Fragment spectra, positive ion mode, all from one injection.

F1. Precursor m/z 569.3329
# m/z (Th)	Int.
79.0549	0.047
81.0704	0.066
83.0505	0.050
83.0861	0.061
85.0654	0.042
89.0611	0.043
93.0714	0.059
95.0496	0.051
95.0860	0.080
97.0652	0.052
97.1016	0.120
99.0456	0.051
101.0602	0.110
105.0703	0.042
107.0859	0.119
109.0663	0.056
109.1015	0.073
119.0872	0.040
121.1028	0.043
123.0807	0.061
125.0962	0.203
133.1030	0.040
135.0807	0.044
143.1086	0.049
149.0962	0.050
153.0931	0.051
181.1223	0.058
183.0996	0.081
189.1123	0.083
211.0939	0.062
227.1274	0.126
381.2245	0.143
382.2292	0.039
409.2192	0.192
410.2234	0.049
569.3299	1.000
Small ions: 149.0962 C10H13O+, 135.0807 C9H11O+, 125.0962 C8H13O+, 109.1015 C8H13+, 107.0859 C8H11+, 105.0703 C8H9+, 101.0602 C5H9O2+, 97.1016 C7H13+, 97.0652 C6H9O+, 95.0860 C7H11+, 95.0496 C6H7O+, 85.0654 C5H9O+, 83.0861 C6H11+, 81.0704 C6H9+, 79.0549 C6H7+. RT = 4.7 min

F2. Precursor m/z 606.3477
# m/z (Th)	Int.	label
83.0860	0.236	C6H11+
93.0703	0.046	C7H9+
97.1015	0.302	C7H13+
107.0858	0.099	C8H11+
111.0807	0.133	C7H11O+
125.0961	0.505	C8H13O+
126.0995	0.046
135.0804	0.053	C9H11O+
139.0753	0.104	C8H11O2+
143.1066	0.041	C8H15O2+
153.0909	0.155	C9H13O2+
157.0858	0.119	C8H13O3+
171.1014	0.137	C9H15O3+
175.0963	0.231	C8H15O4+
189.1119	0.532	C9H17O4+
190.1152	0.052
213.1119	0.458	C11H17O4+
214.1151	0.063
227.1275	1.000	C12H19O4+
228.1309	0.142
231.1222	0.062	C11H19O5+
245.1379	0.146	C12H21O5+
365.1949	0.070
383.2058	0.381	C20H31O7+
384.2090	0.088
397.2215	0.212	C21H33O7+
398.2251	0.056
401.2164	0.487	C20H33O8+
402.2196	0.119
415.2320	0.237	C21H35O8+ (C8H17NO4 lost)
416.2349	0.069
535.2889	0.096	C29H43O9+ (H9NO3 lost)
553.2996	0.211	C29H45O10+ (2 H2O + NH3 lost)
554.3027	0.080
571.3098	0.177	C29H47O11+ (H2O + NH3 lost)
572.3139	0.073
Best ion formula, uncertain: C29H52NO12+. RT = 4.8 min

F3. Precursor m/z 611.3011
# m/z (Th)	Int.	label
79.0548	0.010	C6H7+
81.0705	0.017	C6H9+
83.0861	0.037	C6H11+
89.0602	0.013	C4H9O2+
93.0704	0.013	C7H9+
95.0496	0.010	C6H7O+
95.0860	0.015	C7H11+
97.1016	0.040	C7H13+
99.0444	0.011	C5H7O2+
107.0858	0.025	C8H11+
109.0663	0.011
109.1027	0.014
111.0807	0.021	C7H11O+
121.1014	0.011	C9H13+
123.0806	0.012
125.0961	0.073	C8H13O+
133.0861	0.011	C6H13O3+
133.1012	0.011	C10H13+
135.0805	0.012	C9H11O+
149.0961	0.011	C10H13O+
157.0881	0.015
171.1040	0.011
175.0969	0.020	C8H15O4+
189.1119	0.046	C9H17O4+
197.0782	0.080	C8H14NaO4+
211.0939	0.189	C9H16NaO4+
212.0974	0.019
213.1121	0.046	C11H17O4+
227.1274	0.083	C12H19O4+
228.1315	0.014
249.1098	0.014	C12H18NaO4+
423.1975	0.195	C20H32NaO8+ (C9H16O4 lost)
424.2008	0.053
437.2141	0.109	C21H34NaO8+ (C8H14O4 lost)
438.2163	0.030
611.3024	1.000	precursor
Best ion formula, uncertain: C29H48NaO12+. RT = 4.8 min

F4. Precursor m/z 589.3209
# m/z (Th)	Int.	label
79.0548	0.053	C6H7+
81.0704	0.059	C6H9+
83.0860	0.303	C6H11+
93.0703	0.061	C7H9+
97.1015	0.382	C7H13+
107.0858	0.126	C8H11+
109.1015	0.057	C8H13+
111.0807	0.162	C7H11O+
125.0961	0.594	C8H13O+
126.0994	0.057
135.0803	0.068	C9H11O+
139.0752	0.140	C8H11O2+
153.0909	0.214	C9H13O2+
157.0858	0.124	C8H13O3+
171.1013	0.151	C9H15O3+
175.0964	0.249	C8H15O4+
189.1119	0.587	C9H17O4+
190.1153	0.067
213.1119	0.425	C11H17O4+
227.1275	1.000	C12H19O4+
228.1310	0.150
245.1379	0.226	C12H21O5+
365.1953	0.089	C20H29O6+
383.2057	0.314	C20H31O7+
384.2092	0.080
397.2215	0.183	C21H33O7+ (C8H16O5 lost)
399.2367	0.053	C21H35O7+ (C8H14O5 lost)
401.2165	0.359	C20H33O8+ (C9H16O4 lost)
402.2197	0.099
415.2321	0.175	C21H35O8+ (C8H14O4 lost)
416.2349	0.053
535.2891	0.079	C29H43O9+ (3 H2O lost)
553.2990	0.141	C29H45O10+ (2 H2O lost)
554.3028	0.066
571.3098	0.111	C29H47O11+ (H2O lost)
572.3133	0.052
Best ion formula, uncertain: C29H49O12+. RT = 4.8 min

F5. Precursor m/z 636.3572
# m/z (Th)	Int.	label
81.0704	0.098	C6H9+
83.0498	0.070	C5H7O+
83.0861	0.094	C6H11+
89.0602	0.142	C4H9O2+
93.0704	0.095	C7H9+
95.0497	0.069	C6H7O+
95.0871	0.119
97.0653	0.074	C6H9O+
97.1016	0.223	C7H13+
101.0612	0.130
105.0703	0.069	C8H9+
107.0859	0.138	C8H11+
109.0664	0.070
109.1028	0.087
111.0443	0.287	C6H7O2+
121.1014	0.068	C9H13+
123.0821	0.152
125.0962	0.418	C8H13O+
129.0548	0.425	C6H9O3+
133.0861	0.091	C6H13O3+
147.0652	0.188	C6H11O4+
149.0959	0.072	C10H13O+
151.0772	0.108
153.0912	0.083	C9H13O2+
183.1016	0.511	C10H15O3+
189.1119	0.319	C9H17O4+
201.1120	1.000	C10H17O4+
202.1155	0.142
227.1275	0.425	C12H19O4+
230.2515	0.255
245.1380	0.094	C12H21O5+
255.1588	0.214	C14H23O4+
273.1696	0.299	C14H25O5+
397.2213	0.093	C21H33O7+
401.2169	0.226	C20H33O8+
415.2310	0.198
Best ion formula, uncertain: C30H54NO13+. RT = 4.8 min

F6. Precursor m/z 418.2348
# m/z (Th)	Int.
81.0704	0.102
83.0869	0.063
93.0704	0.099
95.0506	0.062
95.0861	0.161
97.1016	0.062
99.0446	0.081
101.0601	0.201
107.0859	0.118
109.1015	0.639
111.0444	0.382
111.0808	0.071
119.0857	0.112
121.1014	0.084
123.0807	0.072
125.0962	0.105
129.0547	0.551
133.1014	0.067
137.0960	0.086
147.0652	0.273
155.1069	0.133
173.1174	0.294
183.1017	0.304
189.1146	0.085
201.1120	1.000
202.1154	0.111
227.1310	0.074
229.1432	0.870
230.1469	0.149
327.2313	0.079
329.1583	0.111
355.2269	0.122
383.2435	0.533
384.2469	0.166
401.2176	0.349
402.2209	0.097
Small ions: 173.1174 C9H17O3+, 155.1069 C9H15O2+, 137.0960 C9H13O+, 133.1014 C10H13+, 129.0547 C6H9O3+, 125.0962 C8H13O+, 121.1014 C9H13+, 119.0857 C9H11+, 111.0808 C7H11O+, 111.0444 C6H7O2+, 109.1015 C8H13+, 107.0859 C8H11+, 101.0601 C5H9O2+, 99.0446 C5H7O2+, 97.1016 C7H13+, 95.0861 C7H11+, 93.0704 C7H9+, 81.0704 C6H9+. RT = 4.8 min

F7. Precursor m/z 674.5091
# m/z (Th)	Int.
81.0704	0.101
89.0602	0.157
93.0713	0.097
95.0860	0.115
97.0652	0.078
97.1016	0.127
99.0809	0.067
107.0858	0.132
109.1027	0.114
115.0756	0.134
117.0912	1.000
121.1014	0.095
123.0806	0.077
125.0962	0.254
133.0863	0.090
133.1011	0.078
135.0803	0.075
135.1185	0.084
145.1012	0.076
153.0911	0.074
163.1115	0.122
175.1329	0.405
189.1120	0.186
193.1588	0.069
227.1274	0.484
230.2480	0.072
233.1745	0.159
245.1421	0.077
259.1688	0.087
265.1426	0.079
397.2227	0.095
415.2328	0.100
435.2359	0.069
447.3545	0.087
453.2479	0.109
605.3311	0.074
Small ions: 145.1012 C11H13+, 135.0803 C9H11O+, 133.1011 C10H13+, 133.0863 C6H13O3+, 125.0962 C8H13O+, 121.1014 C9H13+, 117.0912 C6H13O2+, 115.0756 C6H11O2+, 107.0858 C8H11+, 99.0809 C6H11O+, 97.1016 C7H13+, 97.0652 C6H9O+, 95.0860 C7H11+, 89.0602 C4H9O2+, 81.0704 C6H9+. Tentative formulas, best first: C37H73NO7P+ (85% of fragment height); C39H68N3O6+ (81% of fragment height). RT = 4.8 min

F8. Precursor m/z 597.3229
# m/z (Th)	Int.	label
79.0556	0.015
81.0704	0.020	C6H9+
83.0868	0.020
89.0602	0.015	C4H9O2+
93.0703	0.016	C7H9+
95.0496	0.012	C6H7O+
95.0860	0.019	C7H11+
97.1015	0.065	C7H13+
99.0445	0.014	C5H7O2+
107.0858	0.037	C8H11+
109.0652	0.011	C7H9O+
109.1027	0.013
111.0809	0.013	C7H11O+
119.0857	0.011	C9H11+
121.1014	0.012	C9H13+
123.0806	0.014
125.0962	0.094	C8H13O+
133.1011	0.012	C10H13+
135.0821	0.014
143.1067	0.013	C8H15O2+
149.0981	0.012
153.0909	0.014	C9H13O2+
171.1037	0.014
183.0993	0.058	C8H16NaO3+
189.1119	0.054	C9H17O4+
211.0939	0.131	C9H16NaO4+
212.0972	0.015
227.1273	0.102	C12H19O4+
228.1305	0.013
249.1092	0.022	C12H18NaO4+
387.2376	0.014	C20H35O7+
409.2190	0.215	C20H34NaO7+ (C9H16O4 lost)
410.2223	0.049
437.2140	0.075	C21H34NaO8+ (C8H16O3 lost)
438.2169	0.024
597.3237	1.000	precursor
Best ion formula, uncertain: C29H50NaO11+. RT = 4.8 min

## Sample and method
Source given for the study: environmental samples
MS platform: Q-Exactive
Preparation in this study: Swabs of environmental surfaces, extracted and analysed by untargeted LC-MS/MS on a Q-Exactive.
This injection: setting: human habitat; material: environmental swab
Data set: MS Human Habitat Group 2
Tags: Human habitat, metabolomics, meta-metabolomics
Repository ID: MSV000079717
